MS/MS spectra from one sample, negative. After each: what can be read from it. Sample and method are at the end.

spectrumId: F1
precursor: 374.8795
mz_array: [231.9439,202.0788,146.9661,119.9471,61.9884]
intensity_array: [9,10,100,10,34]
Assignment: Likely inorganic or metal-containing ion.

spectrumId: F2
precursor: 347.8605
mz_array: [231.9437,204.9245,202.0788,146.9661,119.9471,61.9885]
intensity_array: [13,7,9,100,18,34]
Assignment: Likely inorganic or metal-containing ion.

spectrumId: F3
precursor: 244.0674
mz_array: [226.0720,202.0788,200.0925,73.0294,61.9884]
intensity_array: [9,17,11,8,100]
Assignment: Formula candidates: C6H14NO9-, score 0.43. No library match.

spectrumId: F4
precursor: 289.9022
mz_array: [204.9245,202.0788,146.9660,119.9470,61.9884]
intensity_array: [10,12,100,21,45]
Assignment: Likely inorganic or metal-containing ion.

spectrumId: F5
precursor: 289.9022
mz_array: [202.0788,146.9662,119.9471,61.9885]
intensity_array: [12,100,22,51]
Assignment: Likely inorganic or metal-containing ion.

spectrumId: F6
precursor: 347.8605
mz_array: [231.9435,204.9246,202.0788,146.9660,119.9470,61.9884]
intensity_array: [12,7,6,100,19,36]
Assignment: Likely inorganic or metal-containing ion.

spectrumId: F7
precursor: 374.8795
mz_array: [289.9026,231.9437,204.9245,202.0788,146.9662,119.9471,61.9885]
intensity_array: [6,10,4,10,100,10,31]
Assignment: Likely inorganic or metal-containing ion.

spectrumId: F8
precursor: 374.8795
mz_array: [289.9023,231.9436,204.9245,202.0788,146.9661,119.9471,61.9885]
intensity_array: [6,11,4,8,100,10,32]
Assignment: Likely inorganic or metal-containing ion.

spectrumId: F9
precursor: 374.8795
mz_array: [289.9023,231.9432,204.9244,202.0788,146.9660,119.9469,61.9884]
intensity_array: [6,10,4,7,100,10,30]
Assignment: Likely inorganic or metal-containing ion.

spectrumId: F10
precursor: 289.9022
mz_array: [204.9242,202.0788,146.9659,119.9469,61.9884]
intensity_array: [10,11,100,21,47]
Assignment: Likely inorganic or metal-containing ion.

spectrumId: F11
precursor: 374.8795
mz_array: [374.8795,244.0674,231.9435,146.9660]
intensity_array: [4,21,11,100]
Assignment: Likely inorganic or metal-containing ion.

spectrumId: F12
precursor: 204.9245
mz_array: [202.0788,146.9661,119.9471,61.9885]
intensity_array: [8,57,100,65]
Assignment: Likely inorganic or metal-containing ion.

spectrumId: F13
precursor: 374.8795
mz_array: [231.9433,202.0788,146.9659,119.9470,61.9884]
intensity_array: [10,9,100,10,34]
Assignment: Likely inorganic or metal-containing ion.

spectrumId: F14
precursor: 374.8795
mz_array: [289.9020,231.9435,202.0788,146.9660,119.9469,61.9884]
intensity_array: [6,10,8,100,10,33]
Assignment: Likely inorganic or metal-containing ion.

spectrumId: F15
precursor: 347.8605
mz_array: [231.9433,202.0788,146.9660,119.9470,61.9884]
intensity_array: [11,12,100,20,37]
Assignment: Likely inorganic or metal-containing ion.

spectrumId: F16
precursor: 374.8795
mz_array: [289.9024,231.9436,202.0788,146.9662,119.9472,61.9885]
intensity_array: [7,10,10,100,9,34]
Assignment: Likely inorganic or metal-containing ion.

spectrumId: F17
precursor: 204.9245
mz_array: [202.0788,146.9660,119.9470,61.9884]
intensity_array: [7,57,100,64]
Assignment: Likely inorganic or metal-containing ion.

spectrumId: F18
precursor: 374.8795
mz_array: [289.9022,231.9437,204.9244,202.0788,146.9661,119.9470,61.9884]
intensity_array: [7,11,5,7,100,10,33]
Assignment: Likely inorganic or metal-containing ion.

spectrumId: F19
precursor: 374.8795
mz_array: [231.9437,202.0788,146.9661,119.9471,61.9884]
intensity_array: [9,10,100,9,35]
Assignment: Likely inorganic or metal-containing ion.

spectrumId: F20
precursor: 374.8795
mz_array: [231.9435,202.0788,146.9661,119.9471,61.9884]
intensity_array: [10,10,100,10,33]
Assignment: Likely inorganic or metal-containing ion.

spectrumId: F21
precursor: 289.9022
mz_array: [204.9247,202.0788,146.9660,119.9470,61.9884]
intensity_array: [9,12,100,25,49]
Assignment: Likely inorganic or metal-containing ion.

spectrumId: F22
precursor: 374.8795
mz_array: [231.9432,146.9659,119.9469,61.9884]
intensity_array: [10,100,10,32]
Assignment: Likely inorganic or metal-containing ion.

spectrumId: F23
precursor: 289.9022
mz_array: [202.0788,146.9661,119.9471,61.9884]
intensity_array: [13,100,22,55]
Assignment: Likely inorganic or metal-containing ion.

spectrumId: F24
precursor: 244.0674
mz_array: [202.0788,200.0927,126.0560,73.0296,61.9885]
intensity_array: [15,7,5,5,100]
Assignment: Formula candidates: C6H14NO9-, score 0.78. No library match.

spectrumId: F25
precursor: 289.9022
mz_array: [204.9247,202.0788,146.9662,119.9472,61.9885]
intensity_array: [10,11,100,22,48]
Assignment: Likely inorganic or metal-containing ion.

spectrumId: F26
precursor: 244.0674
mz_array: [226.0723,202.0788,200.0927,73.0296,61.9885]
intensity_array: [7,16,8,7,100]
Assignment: Formula candidates: C6H14NO9-, score 0.47. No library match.

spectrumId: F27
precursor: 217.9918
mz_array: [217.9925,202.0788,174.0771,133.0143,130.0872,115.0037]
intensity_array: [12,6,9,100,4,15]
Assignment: No formula scored well. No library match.

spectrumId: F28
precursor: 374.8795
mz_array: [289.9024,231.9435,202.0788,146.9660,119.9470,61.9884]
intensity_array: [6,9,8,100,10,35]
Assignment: Likely inorganic or metal-containing ion.

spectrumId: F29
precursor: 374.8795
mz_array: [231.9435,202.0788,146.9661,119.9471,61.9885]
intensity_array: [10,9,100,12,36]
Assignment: Likely inorganic or metal-containing ion.

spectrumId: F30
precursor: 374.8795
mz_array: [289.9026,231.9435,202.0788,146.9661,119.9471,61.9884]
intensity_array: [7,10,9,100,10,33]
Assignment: Likely inorganic or metal-containing ion.

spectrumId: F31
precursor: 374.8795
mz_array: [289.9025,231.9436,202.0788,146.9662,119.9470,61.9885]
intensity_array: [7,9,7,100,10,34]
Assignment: Likely inorganic or metal-containing ion.

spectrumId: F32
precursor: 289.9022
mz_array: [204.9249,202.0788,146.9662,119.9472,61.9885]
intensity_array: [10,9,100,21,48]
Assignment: Likely inorganic or metal-containing ion.

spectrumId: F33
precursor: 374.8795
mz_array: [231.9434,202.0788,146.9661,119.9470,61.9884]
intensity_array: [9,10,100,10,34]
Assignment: Likely inorganic or metal-containing ion.

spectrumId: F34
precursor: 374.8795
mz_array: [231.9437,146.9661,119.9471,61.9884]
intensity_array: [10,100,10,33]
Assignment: Likely inorganic or metal-containing ion.
